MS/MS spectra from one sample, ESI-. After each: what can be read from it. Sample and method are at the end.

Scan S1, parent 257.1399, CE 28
m/z 57.0348, 31 "C3H5O-"; 59.0139, 26 "C2H3O2- (loss of C11H18O3)"; 71.0132, 19 "C3H3O2- (loss of C10H18O3)"; 73.0290, 19 "C3H5O2- (loss of C10H16O3)"; 83.0500, 7 "C5H7O- (loss of C8H14O4)"; 87.0088, 32 "C3H3O3- (loss of C10H18O2)"; 97.0662, 7 "C6H9O- (loss of C7H12O4)"; 99.0457, 14 "C5H7O2- (loss of C8H14O3)"; 101.0247, 11 "C4H5O3- (loss of C9H16O2)"; 109.0662, 8 "C7H9O- (loss of C6H12O4)"; 111.0455, 9 "C6H7O2- (loss of C7H14O3)"; 113.0240, 7 "C5H5O3- (loss of C8H16O2)"; 113.0608, 10 "C6H9O2- (loss of C7H12O3)"; 115.0770, 8 "C6H11O2- (loss of C7H10O3)"; 127.0766, 7 "C7H11O2- (loss of C6H10O3)"; 129.0562, 9 "C6H9O3- (loss of C7H12O2)"; 137.0609, 13 "C8H9O2- (loss of C5H12O3)"; 139.0771, 7 "C8H11O2- (loss of C5H10O3)"; 153.0927, 33 "C9H13O2- (loss of C4H8O3)"; 155.0714, 12 "C8H11O3- (loss of C5H10O2)"; 171.1030, 9 "C9H15O3- (loss of C4H6O2)"; 182.9547, 10; 183.1024, 9 "C10H15O3- (loss of C3H6O2)"; 195.1029, 13 "C11H15O3- (loss of C2H6O2)"; 195.1398, 12 "C12H19O2- (loss of CH2O3)"; 197.0820, 12 "C10H13O4- (loss of C3H8O)"; 199.1348, 8 "C11H19O3- (loss of C2H2O2)"; 210.9498, 40; 211.0986, 10 "C11H15O4- (loss of C2H6O)"; 213.1497, 10 "C12H21O3- (loss of CO2)"; 219.8455, 12; 221.8422, 25; 228.9603, 24; 239.0931, 11; 239.1290, 12 "C13H19O4- (loss of H2O)"; 257.1398, 100 "C13H21O5- precursor"
Assignment: Best ion formula, uncertain: C13H21O5-. Confidence 0.63. The spectrum may be mixed. Retention 117 s.

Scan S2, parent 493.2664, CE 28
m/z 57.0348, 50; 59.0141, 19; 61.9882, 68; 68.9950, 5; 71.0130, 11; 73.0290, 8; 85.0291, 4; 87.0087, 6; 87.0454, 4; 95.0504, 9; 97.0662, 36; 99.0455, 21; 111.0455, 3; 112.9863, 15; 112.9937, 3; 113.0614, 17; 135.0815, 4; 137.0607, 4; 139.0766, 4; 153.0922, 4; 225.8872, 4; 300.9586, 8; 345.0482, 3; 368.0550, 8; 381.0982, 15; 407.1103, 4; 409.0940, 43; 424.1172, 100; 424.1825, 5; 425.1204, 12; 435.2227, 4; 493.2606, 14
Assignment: Small ions: 113.0614 C6H9O2-, 99.0455 C5H7O2-, 97.0662 C6H9O-, 95.0504 C6H7O-, 87.0087 C3H3O3-, 59.0141 C2H3O2-, 57.0348 C3H5O-. No confident formula. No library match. The spectrum may be mixed. Retention 112 s.

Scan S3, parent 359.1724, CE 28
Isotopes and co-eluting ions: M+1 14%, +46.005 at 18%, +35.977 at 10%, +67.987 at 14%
m/z 57.0348, 29 "C3H5O-"; 59.0141, 100 "C2H3O2-"; 61.9883, 10; 68.9949, 13; 71.0132, 9 "C3H3O2-"; 71.0497, 4 "C4H7O-"; 73.0290, 14 "C3H5O2-"; 75.0083, 5 "C2H3O3-"; 75.9533, 4; 83.0502, 5 "C5H7O-"; 85.0296, 11 "C4H5O2-"; 87.0089, 24 "C3H3O3-"; 87.0453, 9 "C4H7O2-"; 95.0507, 9 "C6H7O-"; 97.0663, 19 "C6H9O-"; 99.0456, 13 "C5H7O2-"; 101.0250, 5 "C4H5O3-"; 111.0457, 5 "C6H7O2-"; 112.9863, 37; 113.0614, 17 "C6H9O2-"; 125.0612, 6 "C7H9O2-"; 127.0404, 5 "C6H7O3-"; 129.0564, 8 "C6H9O3-"; 143.0719, 5 "C7H11O3-"; 213.1486, 9; 213.1992, 14; 299.1517, 6 "C15H23O6- (loss of C2H4O2)"; 299.1881, 5; 300.9588, 12; 313.1668, 11 "C16H25O6- (loss of CH2O2)"; 342.9636, 5; 359.1692, 15 "C17H27O8- precursor"
Assignment: Best ion formula, uncertain: C17H27O8-. The call may need more than this one scan. Confidence 0.61. Retention 111 s.

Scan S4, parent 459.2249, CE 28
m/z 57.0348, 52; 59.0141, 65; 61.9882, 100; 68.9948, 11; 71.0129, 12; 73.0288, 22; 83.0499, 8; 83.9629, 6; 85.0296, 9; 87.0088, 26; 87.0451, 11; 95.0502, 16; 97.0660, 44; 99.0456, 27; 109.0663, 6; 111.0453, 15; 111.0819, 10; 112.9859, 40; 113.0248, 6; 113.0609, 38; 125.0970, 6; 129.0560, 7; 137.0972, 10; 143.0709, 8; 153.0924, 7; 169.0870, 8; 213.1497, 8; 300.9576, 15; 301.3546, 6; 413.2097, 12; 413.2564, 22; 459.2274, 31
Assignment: Small ions: 137.0972 C9H13O-, 129.0560 C6H9O3-, 113.0609 C6H9O2-, 113.0248 C5H5O3-, 111.0819 C7H11O-, 111.0453 C6H7O2-, 109.0663 C7H9O-, 99.0456 C5H7O2-, 97.0660 C6H9O-, 95.0502 C6H7O-, 87.0451 C4H7O2-, 87.0088 C3H3O3-, 85.0296 C4H5O2-, 59.0141 C2H3O2-, 57.0348 C3H5O-. Ranked ion formulas (unconfirmed): C23H31N4O6- (score 0.24, explains 82%). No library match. The spectrum may be mixed. Retention 114 s.

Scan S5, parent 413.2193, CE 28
m/z 57.0348, 67 "C3H5O-"; 59.0141, 95 "C2H3O2-"; 60.0466, 17; 61.9882, 93; 71.0133, 24 "C3H3O2-"; 73.0288, 29 "C3H5O2-"; 83.0498, 17 "C5H7O-"; 85.0295, 22 "C4H5O2-"; 85.0664, 15 "C5H9O-"; 87.0088, 100 "C3H3O3-"; 87.0453, 20 "C4H7O2-"; 97.0661, 44 "C6H9O-"; 99.0455, 58 "C5H7O2-"; 101.0606, 17 "C5H9O2-"; 109.0665, 15 "C7H9O-"; 111.0457, 19 "C6H7O2-"; 112.9859, 78; 113.0609, 36 "C6H9O2-"; 125.0609, 23 "C7H9O2-"; 127.0399, 21 "C6H7O3-"; 137.0603, 18 "C8H9O2-"; 137.0981, 23 "C9H13O-"; 143.0713, 29 "C7H11O3-"; 148.8080, 15; 155.0712, 17 "C8H11O3-"; 171.1036, 24 "C9H15O3-"; 213.0970, 78; 222.9226, 16; 300.9464, 20; 300.9807, 32; 367.1728, 18
Assignment: Best ion formula, uncertain: C21H33O8-. Confidence 0.57. The spectrum may be mixed. Retention 113 s.

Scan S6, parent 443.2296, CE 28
m/z 57.0347, 46 "C3H5O-"; 59.0141, 53 "C2H3O2-"; 61.9882, 100; 68.0105, 6; 68.9947, 26; 71.0132, 10 "C3H3O2-"; 71.0496, 8 "C4H7O-"; 73.0288, 25 "C3H5O2-"; 85.0292, 13 "C4H5O2-"; 87.0087, 23 "C3H3O3-"; 87.0447, 7 "C4H7O2-"; 89.0243, 7 "C3H5O3-"; 95.0505, 7 "C6H7O-"; 97.0660, 24 "C6H9O-"; 99.0454, 20 "C5H7O2-"; 109.0658, 8 "C7H9O-"; 111.0447, 7 "C6H7O2-"; 112.9861, 76; 113.0611, 36 "C6H9O2-"; 115.9212, 7; 129.0549, 9; 137.0974, 9 "C9H13O-"; 143.0720, 9 "C7H11O3-"; 153.0920, 9 "C9H13O2-"; 158.9777, 12 "CH3O9-"; 212.8602, 36; 213.1494, 23 "C12H21O3-"; 293.2123, 10 "C18H29O3- (loss of C4H6O6)"; 300.9571, 18; 385.9655, 6; 397.2650, 17
Assignment: Best ion formula, uncertain: C22H35O9-. Confidence 0.78. The spectrum may be mixed. Retention 120 s.

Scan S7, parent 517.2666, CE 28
m/z 57.0348, 43 "C3H5O-"; 59.0141, 30 "C2H3O2-"; 61.9882, 100; 68.9951, 17; 71.0133, 6 "C3H3O2-"; 73.0290, 11 "C3H5O2-"; 83.0503, 6 "C5H7O-"; 85.0294, 5 "C4H5O2-"; 87.0090, 24 "C3H3O3-"; 87.0449, 5 "C4H7O2-"; 89.0246, 6 "C3H5O3-"; 95.0507, 12 "C6H7O-"; 97.0661, 34 "C6H9O-"; 99.0454, 21 "C5H7O2-"; 111.0823, 7 "C7H11O-"; 112.9861, 39; 113.0611, 31 "C6H9O2-"; 120.9030, 8; 124.1188, 4; 125.0609, 6 "C7H9O2-"; 125.0976, 6 "C8H13O-"; 127.0399, 6 "C6H7O3-"; 135.0813, 6 "C9H11O-"; 142.8763, 5; 143.0707, 5 "C7H11O3-"; 153.0924, 6 "C9H13O2-"; 155.0721, 5 "C8H11O3-"; 158.9760, 7; 169.0871, 8 "C9H13O3-"; 212.8952, 18; 213.1500, 4 "C12H21O3-"; 263.2534, 5; 300.9765, 12; 402.6746, 5; 471.2575, 14; 517.2695, 18 "C25H41O11- precursor"
Assignment: Best ion formula, uncertain: C25H41O11-. Confidence 0.77. The spectrum may be mixed. Retention 115 s.

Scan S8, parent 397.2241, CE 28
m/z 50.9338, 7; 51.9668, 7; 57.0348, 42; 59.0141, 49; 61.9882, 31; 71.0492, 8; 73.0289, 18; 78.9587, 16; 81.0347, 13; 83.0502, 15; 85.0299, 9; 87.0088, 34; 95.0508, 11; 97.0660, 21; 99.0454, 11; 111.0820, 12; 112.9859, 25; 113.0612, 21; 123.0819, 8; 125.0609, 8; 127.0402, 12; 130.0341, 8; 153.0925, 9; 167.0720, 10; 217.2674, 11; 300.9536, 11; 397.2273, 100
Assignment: Small ions: 167.0720 C9H11O3-, 153.0925 C9H13O2-, 127.0402 C6H7O3-, 125.0609 C7H9O2-, 123.0819 C8H11O-, 113.0612 C6H9O2-, 111.0820 C7H11O-, 99.0454 C5H7O2-, 97.0660 C6H9O-, 95.0508 C6H7O-, 87.0088 C3H3O3-, 85.0299 C4H5O2-, 83.0502 C5H7O-, 81.0347 C5H5O-, 59.0141 C2H3O2-, 57.0348 C3H5O-. No confident formula. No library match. The spectrum may be mixed. Retention 113 s.

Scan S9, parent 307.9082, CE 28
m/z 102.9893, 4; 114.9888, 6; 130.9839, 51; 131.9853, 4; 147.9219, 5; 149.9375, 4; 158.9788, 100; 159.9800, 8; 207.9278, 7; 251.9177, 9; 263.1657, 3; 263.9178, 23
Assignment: Likely inorganic or metal-containing ion. Confidence 0.80. Retention 118 s.

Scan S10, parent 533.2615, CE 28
m/z 57.0348, 43 "C3H5O-"; 59.0141, 26 "C2H3O2-"; 61.9882, 100; 68.9951, 17; 71.0129, 7; 71.0494, 4; 73.0288, 13 "C3H5O2-"; 85.0291, 4 "C4H5O2-"; 87.0088, 15 "C3H3O3-"; 87.0453, 5 "C4H7O2-"; 95.0503, 13 "C6H7O-"; 97.0663, 36 "C6H9O-"; 99.0455, 18 "C5H7O2-"; 111.0453, 6 "C6H7O2-"; 111.0817, 5 "C7H11O-"; 112.9861, 40; 113.0613, 24 "C6H9O2-"; 127.0755, 4; 139.0772, 5 "C8H11O2-"; 143.0719, 4 "C7H11O3-"; 158.9780, 5 "CH3O9-"; 217.2664, 5; 233.2851, 3; 393.4489, 4; 404.6788, 3; 419.1887, 4; 487.2525, 6; 533.2613, 10 "C25H41O12- precursor"
Assignment: Best ion formula, uncertain: C25H41O12-. This ion alone may not settle the call. Confidence 0.74. The spectrum may be mixed. Retention 116 s.

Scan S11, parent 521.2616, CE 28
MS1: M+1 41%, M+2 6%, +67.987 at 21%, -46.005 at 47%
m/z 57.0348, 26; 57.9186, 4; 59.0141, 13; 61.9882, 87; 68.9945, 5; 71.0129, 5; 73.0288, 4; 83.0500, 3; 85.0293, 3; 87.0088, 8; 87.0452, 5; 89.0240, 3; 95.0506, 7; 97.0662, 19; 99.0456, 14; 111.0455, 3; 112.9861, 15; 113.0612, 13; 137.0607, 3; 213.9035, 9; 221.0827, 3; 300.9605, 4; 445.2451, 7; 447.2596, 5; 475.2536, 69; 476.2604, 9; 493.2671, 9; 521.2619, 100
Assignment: Best ion formula, uncertain: C24H41O12-. This ion alone may not settle the call. Retention 110 s.

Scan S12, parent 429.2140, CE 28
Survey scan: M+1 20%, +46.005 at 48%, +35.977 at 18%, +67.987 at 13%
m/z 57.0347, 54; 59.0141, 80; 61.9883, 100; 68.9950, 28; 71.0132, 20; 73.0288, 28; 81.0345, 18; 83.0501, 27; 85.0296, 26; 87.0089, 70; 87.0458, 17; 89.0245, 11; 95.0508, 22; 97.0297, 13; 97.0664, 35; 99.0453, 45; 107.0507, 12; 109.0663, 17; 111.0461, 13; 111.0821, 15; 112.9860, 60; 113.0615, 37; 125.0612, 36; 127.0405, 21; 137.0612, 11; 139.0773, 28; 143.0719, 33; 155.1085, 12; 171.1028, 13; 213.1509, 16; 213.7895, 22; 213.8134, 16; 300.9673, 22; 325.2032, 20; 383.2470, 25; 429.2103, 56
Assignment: Small ions: 171.1028 C9H15O3-, 155.1085 C9H15O2-, 143.0719 C7H11O3-, 139.0773 C8H11O2-, 137.0612 C8H9O2-, 127.0405 C6H7O3-, 125.0612 C7H9O2-, 113.0615 C6H9O2-, 111.0821 C7H11O-, 109.0663 C7H9O-, 107.0507 C7H7O-, 99.0453 C5H7O2-, 97.0664 C6H9O-, 97.0297 C5H5O2-, 95.0508 C6H7O-, 89.0245 C3H5O3-, 87.0458 C4H7O2-, 87.0089 C3H3O3-, 85.0296 C4H5O2-, 83.0501 C5H7O-, 81.0345 C5H5O-, 59.0141 C2H3O2-, 57.0347 C3H5O-. No confident formula. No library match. Retention 113 s.

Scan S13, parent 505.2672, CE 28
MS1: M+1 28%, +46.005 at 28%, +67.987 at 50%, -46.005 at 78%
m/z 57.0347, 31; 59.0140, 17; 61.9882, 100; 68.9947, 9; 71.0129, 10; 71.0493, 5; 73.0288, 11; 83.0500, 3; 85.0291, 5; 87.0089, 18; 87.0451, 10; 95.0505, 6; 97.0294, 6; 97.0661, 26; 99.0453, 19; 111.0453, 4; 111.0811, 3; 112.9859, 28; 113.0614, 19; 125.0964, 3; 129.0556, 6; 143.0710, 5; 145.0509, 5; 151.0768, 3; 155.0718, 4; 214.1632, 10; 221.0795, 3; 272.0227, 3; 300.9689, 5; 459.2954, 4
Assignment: Small ions: 113.0614 C6H9O2-, 99.0453 C5H7O2-, 97.0661 C6H9O-, 97.0294 C5H5O2-, 95.0505 C6H7O-, 87.0451 C4H7O2-, 87.0089 C3H3O3-, 85.0291 C4H5O2-, 59.0140 C2H3O2-, 57.0347 C3H5O-. Ranked ion formulas (unconfirmed): C25H37N4O7- (score 0.12, explains 82%). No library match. Retention 110 s.

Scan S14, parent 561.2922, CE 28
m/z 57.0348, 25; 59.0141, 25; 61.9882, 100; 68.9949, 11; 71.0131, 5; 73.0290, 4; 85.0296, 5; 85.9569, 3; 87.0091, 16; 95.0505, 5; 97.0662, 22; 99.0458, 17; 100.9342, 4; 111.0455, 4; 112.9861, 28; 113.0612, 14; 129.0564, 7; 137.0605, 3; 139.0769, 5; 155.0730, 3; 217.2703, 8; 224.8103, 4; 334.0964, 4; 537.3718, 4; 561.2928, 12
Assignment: Small ions: 129.0564 C6H9O3-, 113.0612 C6H9O2-, 99.0458 C5H7O2-, 97.0662 C6H9O-, 95.0505 C6H7O-, 87.0091 C3H3O3-, 59.0141 C2H3O2-, 57.0348 C3H5O-. No confident formula. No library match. The spectrum may be mixed. Retention 115 s.

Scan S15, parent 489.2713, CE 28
m/z 57.0348, 52 "C3H5O-"; 59.0141, 31 "C2H3O2-"; 61.9882, 100; 68.9948, 8; 71.0131, 12 "C3H3O2-"; 73.0289, 14 "C3H5O2-"; 83.0500, 6 "C5H7O-"; 85.0292, 7 "C4H5O2-"; 87.0089, 35 "C3H3O3-"; 87.0452, 10 "C4H7O2-"; 89.0243, 6 "C3H5O3-"; 95.0504, 14 "C6H7O-"; 97.0661, 42 "C6H9O-"; 99.0455, 31 "C5H7O2-"; 109.0665, 5 "C7H9O-"; 111.0455, 8 "C6H7O2-"; 111.0819, 7 "C7H11O-"; 112.9859, 36; 113.0612, 37 "C6H9O2-"; 125.0611, 5 "C7H9O2-"; 125.0973, 8 "C8H13O-"; 127.0404, 7 "C6H7O3-"; 127.0769, 7 "C7H11O2-"; 129.0564, 17 "C6H9O3-"; 137.0606, 7 "C8H9O2-"; 139.0763, 5 "C8H11O2-"; 143.0713, 14 "C7H11O3-"; 155.0714, 5 "C8H11O3-"; 158.9778, 5 "CH3O9-"; 169.0877, 10 "C9H13O3-"; 185.0820, 5 "C9H13O4-"; 213.0823, 19; 272.9568, 5; 300.9550, 6; 443.2257, 7; 489.2700, 50 "C24H41O10- precursor"
Assignment: Best ion formula, uncertain: C24H41O10-. Confidence 0.82. The spectrum may be mixed. Retention 110 s.

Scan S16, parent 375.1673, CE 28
m/z 57.0348, 100 "C3H5O-"; 59.0140, 76 "C2H3O2-"; 61.9883, 57; 69.0338, 16 "C4H5O-"; 71.0129, 23; 71.0494, 18 "C4H7O-"; 73.0288, 58 "C3H5O2-"; 75.0081, 17 "C2H3O3-"; 79.9568, 18; 85.0289, 17 "C4H5O2-"; 87.0089, 55 "C3H3O3-"; 87.0452, 25 "C4H7O2-"; 95.0505, 19 "C6H7O-"; 97.0660, 55 "C6H9O-"; 99.0452, 38 "C5H7O2-"; 112.9855, 23; 113.0610, 41 "C6H9O2-"; 115.0400, 31 "C5H7O3-"; 123.0818, 27 "C8H11O-"; 129.0563, 18 "C6H9O3-"; 143.0716, 16 "C7H11O3-"; 153.0922, 44 "C9H13O2-"; 158.9785, 37 "CH3O9-"; 202.9572, 32; 203.9652, 53; 218.9767, 16; 235.9546, 22; 263.9172, 19; 273.1484, 25; 300.9637, 15; 329.1602, 50 "C16H25O7- (loss of CH2O2)"; 331.2505, 15; 339.1927, 25; 347.0148, 34; 357.2085, 17; 375.1632, 34 "C17H27O9- precursor"
Assignment: Best ion formula, uncertain: C17H27O9-. Confidence 0.51. The spectrum may be mixed. Retention 111 s.

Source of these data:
Species: Mus musculus
MS platform: Thermo Q Exactive HF hybrid Orbitrap
Sample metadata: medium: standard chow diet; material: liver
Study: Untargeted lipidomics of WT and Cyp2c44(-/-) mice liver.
